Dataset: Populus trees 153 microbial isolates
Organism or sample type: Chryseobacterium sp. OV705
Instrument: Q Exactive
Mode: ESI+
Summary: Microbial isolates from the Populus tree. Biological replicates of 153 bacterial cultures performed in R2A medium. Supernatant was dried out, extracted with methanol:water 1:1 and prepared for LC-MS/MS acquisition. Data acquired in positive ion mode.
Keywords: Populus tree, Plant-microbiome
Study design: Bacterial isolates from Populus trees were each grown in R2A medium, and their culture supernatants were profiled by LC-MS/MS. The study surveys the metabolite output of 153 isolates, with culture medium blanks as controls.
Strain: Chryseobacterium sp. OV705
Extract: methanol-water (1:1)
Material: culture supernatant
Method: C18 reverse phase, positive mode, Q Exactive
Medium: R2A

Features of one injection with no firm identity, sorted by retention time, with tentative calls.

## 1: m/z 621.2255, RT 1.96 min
{"mz_array": [100.076, 117.102, 180.065, 194.081, 198.076, 215.103, 216.106, 227.103, 233.113, 307.093, 317.077, 325.103, 335.087, 343.114, 353.098, 371.109, 371.192, 389.119, 406.159, 418.161, 424.172, 433.172, 436.172, 451.182, 469.193, 470.196, 487.204, 531.172, 532.177, 549.183, 550.186, 567.193, 568.197, 585.204, 586.210, 603.215], "intensity_array": [11, 4, 4, 4, 5, 100, 6, 5, 35, 14, 9, 35, 28, 7, 8, 5, 6, 4, 3, 6, 4, 9, 5, 17, 19, 3, 7, 22, 4, 33, 7, 35, 8, 15, 4, 10], "ion": ["C5H10NO+", "C5H13N2O+", "C9H10NO3+", "", "C9H12NO4+", "C9H15N2O4+", "", "C10H15N2O4+", "C9H17N2O5+", "C14H15N2O6+", "C15H13N2O6+", "C14H17N2O7+", "C15H15N2O7+", "C14H19N2O8+", "C15H17N2O8+", "C15H19N2O9+", "", "", "", "", "", "C19H29O11+", "C20H26N3O8+", "", "", "", "", "", "", "", "", "C24H31N4O12+ loss of 3 H2O", "", "C24H33N4O13+ loss of 2 H2O", "", "C24H35N4O14+ loss of H2O"]}
Call: Tentative composition C24H37N4O15+.

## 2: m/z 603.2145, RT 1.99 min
{"mz_array": [100.076, 117.102, 180.066, 197.092, 198.076, 215.103, 216.107, 217.082, 233.113, 243.134, 245.077, 307.093, 316.150, 317.077, 325.103, 335.088, 343.115, 344.146, 353.097, 371.109, 371.194, 374.120, 418.160, 433.173, 436.172, 451.183, 469.194, 473.189, 487.203, 531.172, 532.176, 549.183, 550.185, 567.194, 568.196, 585.203], "intensity_array": [12, 4, 4, 4, 6, 100, 6, 3, 10, 10, 10, 17, 6, 13, 34, 22, 4, 7, 4, 3, 4, 14, 5, 7, 3, 17, 11, 4, 4, 20, 4, 28, 4, 23, 4, 6], "ion": ["C5H10NO+", "", "C9H10NO3+", "", "C9H12NO4+", "C9H15N2O4+", "", "", "C9H17N2O5+", "C11H19N2O4+", "C9H13N2O6+", "C14H15N2O6+", "C13H22N3O6+", "C15H13N2O6+", "C14H17N2O7+", "C15H15N2O7+", "C14H19N2O8+", "C14H22N3O7+", "", "", "", "C14H20N3O9+", "C20H24N3O7+", "", "", "", "", "", "", "", "", "C24H29N4O11+ loss of 3 H2O", "", "C24H31N4O12+ loss of 2 H2O", "", "C24H33N4O13+ loss of H2O"]}
Call: Tentative composition C24H35N4O14+.

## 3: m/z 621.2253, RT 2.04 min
{"mz_array": [100.076, 110.071, 117.102, 198.076, 215.103, 216.106, 219.076, 227.102, 233.113, 273.108, 292.140, 307.093, 317.076, 325.103, 335.088, 336.091, 343.114, 353.098, 371.108, 371.193, 407.167, 418.160, 424.171, 433.172, 451.182, 469.193, 487.202, 531.173, 549.183, 550.185, 567.194, 568.195, 585.206, 593.303, 603.214, 603.288], "intensity_array": [15, 12, 7, 4, 100, 5, 5, 6, 35, 4, 5, 11, 9, 34, 27, 5, 9, 8, 6, 7, 5, 7, 4, 9, 14, 19, 11, 22, 33, 9, 34, 6, 16, 7, 7, 12], "ion": ["C5H10NO+", "C5H8N3+", "C5H13N2O+", "C9H12NO4+", "C9H15N2O4+", "", "C11H11N2O3+", "C10H15N2O4+", "C9H17N2O5+", "C11H17N2O6+", "C12H22NO7+", "C14H15N2O6+", "C15H13N2O6+", "C14H17N2O7+", "C15H15N2O7+", "", "C14H19N2O8+", "C15H17N2O8+", "C15H19N2O9+", "", "C16H27N2O10+", "", "", "C19H29O11+", "", "", "", "", "", "", "C24H31N4O12+ loss of 3 H2O", "", "C24H33N4O13+ loss of 2 H2O", "", "C24H35N4O14+ loss of H2O", ""]}
Call: Tentative composition C24H37N4O15+.

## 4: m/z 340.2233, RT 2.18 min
{"mz_array": [101.060, 111.044, 112.047, 132.102, 137.046, 147.059, 167.154, 168.158, 192.033, 195.149, 196.152, 197.129, 223.144, 224.148, 243.134, 243.170, 268.078, 299.137, 322.249, 340.223], "intensity_array": [2, 11, 4, 3, 5, 10, 100, 9, 2, 83, 7, 7, 83, 6, 10, 27, 3, 2, 2, 19], "ion": ["", "C6H7O2+", "", "", "", "", "C10H19N2+", "", "", "C11H19N2O+", "", "C10H17N2O2+", "C12H19N2O2+", "", "C11H19N2O4+ loss of C6H11N", "C12H23N2O3+ loss of C5H7NO", "", "", "", "C17H30N3O4+ (precursor)"]}
Call: Tentative composition C17H30N3O4+.

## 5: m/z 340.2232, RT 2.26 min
{"mz_array": [116.071, 120.081, 132.102, 137.046, 144.081, 153.139, 166.086, 167.154, 168.158, 181.097, 181.134, 195.149, 196.153, 197.129, 208.108, 209.092, 209.129, 223.144, 224.148, 241.155, 243.170, 244.174, 317.129, 322.176, 340.223], "intensity_array": [4, 3, 9, 9, 4, 3, 5, 100, 8, 14, 4, 87, 9, 5, 5, 11, 5, 81, 8, 3, 27, 2, 4, 3, 22], "ion": ["C5H10NO2+", "", "C6H14NO2+", "", "C10H10N+", "", "C9H12NO2+", "C10H19N2+", "", "C9H13N2O2+", "", "C11H19N2O+", "", "C10H17N2O2+", "C10H14N3O2+", "C10H13N2O3+", "C11H17N2O2+", "C12H19N2O2+", "", "", "C12H23N2O3+ loss of C5H7NO", "", "", "", "C17H30N3O4+ (precursor)"]}
Call: Tentative composition C17H30N3O4+.

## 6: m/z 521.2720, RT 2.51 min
{"mz_array": [112.087, 140.082, 141.102, 166.097, 183.124, 231.113, 258.124, 259.108, 259.144, 286.119, 301.166, 318.193, 321.181, 329.161, 346.188, 347.172, 362.183, 364.198, 365.201, 390.202, 408.188, 418.234, 460.255, 461.259, 477.282, 478.285, 521.272], "intensity_array": [3, 3, 11, 2, 21, 5, 3, 5, 4, 5, 9, 2, 7, 4, 4, 2, 5, 29, 3, 2, 2, 11, 12, 2, 100, 21, 22], "ion": ["", "", "C7H13N2O+", "", "C8H15N4O+", "C13H15N2O2+", "", "C14H15N2O3+", "C15H19N2O2+", "C15H16N3O3+", "", "", "C17H25N2O4+", "", "", "", "C17H24N5O4+", "C17H26N5O4+", "", "", "", "C22H32N3O5+", "C23H34N5O5+ loss of CH3NO2", "", "C23H37N6O5+ loss of CO2", "", "C24H37N6O7+ (precursor)"]}
Call: Tentative composition C24H37N6O7+.

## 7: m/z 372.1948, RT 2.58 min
{"mz_array": [104.053, 116.053, 117.055, 128.071, 132.081, 137.071, 144.048, 144.102, 151.123, 155.118, 165.139, 179.118, 185.111, 186.115, 201.124, 201.139, 202.142, 213.106, 214.109, 229.134, 241.101, 241.155, 242.104, 242.158, 257.129, 258.132, 259.111, 275.142, 276.146, 309.145, 310.213, 324.192, 372.195], "intensity_array": [11, 45, 5, 7, 9, 3, 3, 3, 18, 5, 3, 3, 100, 7, 20, 42, 2, 37, 3, 17, 36, 45, 2, 3, 20, 2, 3, 56, 4, 3, 11, 5, 24], "ion": ["C4H10NS+", "C5H10NS+", "", "C6H10NO2+", "C9H10N+", "", "", "", "C9H15N2+", "C8H15N2O+", "", "", "C9H17N2S+", "", "C9H17N2O3+", "C13H17N2+", "", "C10H17N2OS+", "", "C14H17N2O+", "C11H17N2O2S+", "C12H21N2O3+", "", "", "C15H17N2O2+", "", "", "C12H23N2O3S+ loss of C5H7NO", "", "", "C16H28N3O3+ loss of CH2OS", "C16H26N3O4+ loss of CH4S", "C17H30N3O4S+ (precursor)"]}
Call: Ion C17H30N3O4S+, likely [M+H]+ of C17H29N3O4S; structure open. This scan alone may not settle the call.

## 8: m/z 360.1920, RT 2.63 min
{"mz_array": [116.071, 120.081, 201.123, 217.134, 218.137, 245.128, 246.132, 263.139, 360.191], "intensity_array": [14, 6, 9, 100, 8, 36, 3, 13, 2], "ion": ["C5H10NO2+", "C8H10N+", "C9H17N2O3+", "C13H17N2O+", "", "C14H17N2O2+", "", "C14H19N2O3+ loss of C5H7NO", "C19H26N3O4+ (precursor)"]}
Call: Likely Pro-Phe-Pro, O=C(NC(Cc1ccccc1)C(=O)N1CCCC1C(=O)O)C1CCCN1 or a close isomer (C19H25N3O4, [M+H]+).
Candidates for C19H25N3O4 [M+H]+, with the chance of each: Pro-Phe-Pro, O=C(NC(Cc1ccccc1)C(=O)N1CCCC1C(=O)O)C1CCCN1 0.73 | Phe-Pro-Pro, NC(Cc1ccccc1)C(=O)N1CCCC1C(=O)N1CCCC1C(=O)O 0.08 | not listed 0.19

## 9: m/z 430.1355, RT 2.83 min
{"mz_array": [116.071, 117.055, 158.081, 183.042, 195.149, 201.115, 261.126, 296.078, 297.080, 299.148, 317.158, 331.169, 332.172, 394.114, 412.125, 413.129, 430.136], "intensity_array": [2, 3, 3, 1, 1, 1, 2, 51, 3, 2, 2, 18, 6, 2, 10, 2, 100], "ion": ["", "C5H9O3+", "C7H12NO3+", "", "", "", "", "C14H10N5O3+", "", "", "", "", "", "", "C19H18N5O6+ loss of H2O", "", "C19H20N5O7+ (precursor)"]}
Call: Tentatively O=c1[nH]c(=O)c2nc(-c3c[nH]c4ccccc34)c(=O)n(CC(O)C(O)C(O)CO)c2[nH]1 (C19H19N5O7, [M+H]+).
Candidates for C19H19N5O7 [M+H]+, with the chance of each: O=c1[nH]c(=O)c2nc(-c3c[nH]c4ccccc34)c(=O)n(CC(O)C(O)C(O)CO)c2[nH]1 0.55 | not listed 0.45

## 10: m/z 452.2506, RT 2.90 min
{"mz_array": [110.071, 112.112, 136.076, 136.087, 164.082, 201.123, 234.124, 235.127, 249.171, 250.175, 269.161, 277.166, 278.170, 295.177, 296.180, 347.208, 408.261, 409.264], "intensity_array": [13, 4, 11, 7, 4, 2, 100, 9, 88, 7, 6, 39, 5, 36, 3, 8, 13, 3], "ion": ["C5H8N3+", "", "C8H10NO+", "C7H10N3+", "", "", "C12H16N3O2+", "", "C13H21N4O+", "", "C12H21N4O3+", "C14H21N4O2+", "", "C14H23N4O3+", "", "C18H27N4O3+", "C20H34N5O4+ loss of CO2", ""]}
Call: Tentative composition C21H34N5O6+.

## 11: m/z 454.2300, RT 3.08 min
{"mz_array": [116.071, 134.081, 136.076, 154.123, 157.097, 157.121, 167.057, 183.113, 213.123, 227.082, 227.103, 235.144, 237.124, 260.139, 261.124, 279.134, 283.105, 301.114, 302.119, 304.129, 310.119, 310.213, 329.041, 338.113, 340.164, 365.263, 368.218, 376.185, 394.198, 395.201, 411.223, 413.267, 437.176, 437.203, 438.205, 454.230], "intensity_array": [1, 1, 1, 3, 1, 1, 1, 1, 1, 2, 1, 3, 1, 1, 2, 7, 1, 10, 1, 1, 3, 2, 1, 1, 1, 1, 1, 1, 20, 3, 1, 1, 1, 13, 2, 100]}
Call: Neutral losses: NH3 to 437.203. Ranked ion formulas (unconfirmed): C20H32N5O7+, score 0.70. Under C20H32N5O7+: assigned ions: 437.203 C20H29N4O7+, 394.198 C19H28N3O6+, 310.213 C16H28N3O3+, 310.119 C17H16N3O3+, 301.114 C11H17N4O6+, 279.134 C14H19N2O4+, 261.124 C14H17N2O3+, 235.144 C13H19N2O2+, 227.082 C13H11N2O2+, 213.123 C10H17N2O3+, 167.057 C6H7N4O2+, 154.123 C9H16NO+, 134.081 C5H12NO3+, 116.071 C5H10NO2+.

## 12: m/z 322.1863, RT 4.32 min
{"mz_array": [111.080, 113.060, 123.042, 123.081, 157.050, 158.053, 203.091, 276.171, 314.202, 314.216, 314.231, 314.246], "intensity_array": [8, 4, 3, 5, 100, 6, 29, 5, 4, 4, 3, 4], "ion": ["C7H11O+", "C6H9O2+", "", "C8H11O+", "C7H9O4+", "", "C9H15O5+", "", "", "", "", ""]}
Call: Ion C14H28NO7+, likely [M+NH4]+ of C14H24O7; structure open.

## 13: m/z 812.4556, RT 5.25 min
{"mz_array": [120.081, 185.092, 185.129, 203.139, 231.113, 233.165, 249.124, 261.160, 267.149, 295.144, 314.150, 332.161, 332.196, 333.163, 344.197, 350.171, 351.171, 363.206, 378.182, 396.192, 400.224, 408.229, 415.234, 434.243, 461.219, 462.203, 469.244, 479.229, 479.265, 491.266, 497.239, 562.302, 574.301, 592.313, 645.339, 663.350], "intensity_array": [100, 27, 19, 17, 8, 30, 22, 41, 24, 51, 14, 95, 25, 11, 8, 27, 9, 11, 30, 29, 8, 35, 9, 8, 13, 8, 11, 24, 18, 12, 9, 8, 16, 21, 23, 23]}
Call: Low-mass fragments fit 120.081 C8H10N+. Possible markers: 120.081 (phenylalanine immonium).

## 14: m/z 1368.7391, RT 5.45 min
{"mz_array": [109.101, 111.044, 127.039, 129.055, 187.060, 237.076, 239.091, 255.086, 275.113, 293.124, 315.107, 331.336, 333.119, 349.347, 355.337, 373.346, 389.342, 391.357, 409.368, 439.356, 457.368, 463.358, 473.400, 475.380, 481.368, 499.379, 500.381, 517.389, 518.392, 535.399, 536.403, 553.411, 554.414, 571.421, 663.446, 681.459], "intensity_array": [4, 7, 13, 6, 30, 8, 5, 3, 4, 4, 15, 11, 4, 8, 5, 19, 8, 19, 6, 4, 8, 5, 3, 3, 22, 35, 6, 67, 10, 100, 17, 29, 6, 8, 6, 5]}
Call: Low-mass fragments fit 129.055 C6H9O3+, 127.039 C6H7O3+, 111.044 C6H7O2+.

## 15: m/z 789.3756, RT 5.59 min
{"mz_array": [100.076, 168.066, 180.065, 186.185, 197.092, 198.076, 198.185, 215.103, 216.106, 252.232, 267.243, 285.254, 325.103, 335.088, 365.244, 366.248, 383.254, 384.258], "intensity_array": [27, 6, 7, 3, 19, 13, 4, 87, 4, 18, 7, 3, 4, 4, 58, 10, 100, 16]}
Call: Low-mass fragments fit 168.066 C8H10NO3+, 100.076 C5H10NO+.
